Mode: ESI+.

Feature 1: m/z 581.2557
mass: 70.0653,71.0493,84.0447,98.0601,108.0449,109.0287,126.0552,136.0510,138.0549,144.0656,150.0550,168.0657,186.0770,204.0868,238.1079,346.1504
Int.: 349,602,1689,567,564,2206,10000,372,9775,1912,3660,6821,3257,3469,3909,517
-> By mass alone: 168.0657 C8H10NO3+, 144.0656 C6H10NO3+, 138.0549 C7H8NO2+, 126.0552 C6H8NO2+, 109.0287 C6H5O2+, 108.0449 C6H6NO+, 98.0601 C5H8NO+, 84.0447 C4H6NO+, 71.0493 C4H7O+. No formula scored well. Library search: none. Retention 151 s.

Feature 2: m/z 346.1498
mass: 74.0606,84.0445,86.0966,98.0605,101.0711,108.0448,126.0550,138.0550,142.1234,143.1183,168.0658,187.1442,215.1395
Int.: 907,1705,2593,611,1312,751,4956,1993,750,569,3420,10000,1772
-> By mass alone: 168.0658 C8H10NO3+, 143.1183 C7H15N2O+, 142.1234 C8H16NO+, 138.0550 C7H8NO2+, 126.0550 C6H8NO2+, 108.0448 C6H6NO+, 101.0711 C4H9N2O+, 98.0605 C5H8NO+, 86.0966 C5H12N+, 84.0445 C4H6NO+, 74.0606 C3H8NO+. No formula scored well. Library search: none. Retention 154 s.

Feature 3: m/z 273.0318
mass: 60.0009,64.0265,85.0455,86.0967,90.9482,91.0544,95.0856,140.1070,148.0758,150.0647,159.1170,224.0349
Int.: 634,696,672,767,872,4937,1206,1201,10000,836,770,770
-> Probably not a sample metabolite as such: iron adduct ion, FeC12H13N2O2+. A better scan would help confirm this. Retention 181 s.

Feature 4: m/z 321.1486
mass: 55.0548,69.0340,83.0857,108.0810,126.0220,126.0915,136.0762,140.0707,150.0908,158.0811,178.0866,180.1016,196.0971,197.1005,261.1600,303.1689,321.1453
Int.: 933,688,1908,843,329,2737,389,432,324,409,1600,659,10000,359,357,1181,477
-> By mass alone: 126.0915 C7H12NO+, 108.0810 C7H10N+, 83.0857 C6H11+, 69.0340 C4H5O+, 55.0548 C4H7+. No formula scored well. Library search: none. Retention 188 s.

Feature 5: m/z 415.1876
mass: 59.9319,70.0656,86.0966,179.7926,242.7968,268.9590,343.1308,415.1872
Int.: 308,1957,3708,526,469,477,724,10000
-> By mass alone: 86.0966 C5H12N+, 70.0656 C4H8N+. No formula scored well. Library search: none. Retention 194 s.

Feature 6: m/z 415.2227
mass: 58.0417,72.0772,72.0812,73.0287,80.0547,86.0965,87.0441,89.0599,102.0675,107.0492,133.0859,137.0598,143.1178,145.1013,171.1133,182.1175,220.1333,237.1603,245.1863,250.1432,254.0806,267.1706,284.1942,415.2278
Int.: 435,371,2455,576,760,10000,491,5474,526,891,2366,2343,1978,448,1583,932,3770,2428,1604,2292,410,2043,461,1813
ann: -,-,C4H10N+,C3H5O2+,-,C5H12N+,C4H7O2+,-,-,C7H7O+,-,C8H9O2+,C7H15N2O+,C11H13+,C8H15N2O2+,C10H16NO2+,C13H18NO2+ (loss of C10H13NO3),C13H21N2O2+ (loss of C10H10O3),C12H25N2O3+ (loss of C11H6O2),C14H20NO3+ (loss of C9H11NO2),C15H12NO3+ (loss of C8H19NO2),C14H23N2O3+ (loss of C9H8O2),-,C23H31N2O5+ (precursor)
-> C23H31N2O5+; most likely C23H30N2O5 as [M+H]+. No structure assigned. A better scan would help confirm this. Retention 200 s.
Possible structures for C23H30N2O5 [M+H]+ (probability): 16% COc1cc(CCC(=O)NCCCCNC(=O)CCc2ccc(O)cc2)ccc1O (in silico) | 84% other

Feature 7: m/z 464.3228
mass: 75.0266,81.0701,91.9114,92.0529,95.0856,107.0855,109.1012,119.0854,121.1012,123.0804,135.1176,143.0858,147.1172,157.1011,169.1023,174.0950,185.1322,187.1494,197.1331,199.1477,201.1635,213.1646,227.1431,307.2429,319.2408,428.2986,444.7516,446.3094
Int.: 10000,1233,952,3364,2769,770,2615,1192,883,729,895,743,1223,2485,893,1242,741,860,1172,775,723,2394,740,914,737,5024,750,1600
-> By mass alone: 157.1011 C12H13+, 147.1172 C11H15+, 143.0858 C11H11+, 123.0804 C8H11O+, 121.1012 C9H13+, 119.0854 C9H11+, 109.1012 C8H13+, 107.0855 C8H11+, 95.0856 C7H11+, 81.0701 C6H9+. No formula scored well. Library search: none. Retention 251 s.

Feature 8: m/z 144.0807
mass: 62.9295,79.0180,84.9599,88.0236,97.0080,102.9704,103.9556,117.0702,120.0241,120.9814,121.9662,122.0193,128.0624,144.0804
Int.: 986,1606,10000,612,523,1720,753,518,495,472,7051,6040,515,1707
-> Best ion formula, uncertain: C10H10N+. The call may need more than this one scan. Some main peaks are unassigned, so the spectrum may be mixed. Retention 253 s.

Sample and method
Species: Rattus norvegicus
Instrument: Q Exactive
Study design: Fecal metabolomics of rats on a control or prebiotic diet, housed under normal light-dark cycles (NLD) or chronic disruption of rhythms (CDR), with sleep disruption (SD) or home cage (HC) conditions. The study asks how diet and circadian disruption change the gut metabolome.
Preparation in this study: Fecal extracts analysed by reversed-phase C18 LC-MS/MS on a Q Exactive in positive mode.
This injection: treatment: prebiotic diet; setting: normal light-dark cycle; material: feces
Data set: ONR Primary - Rat - fecal
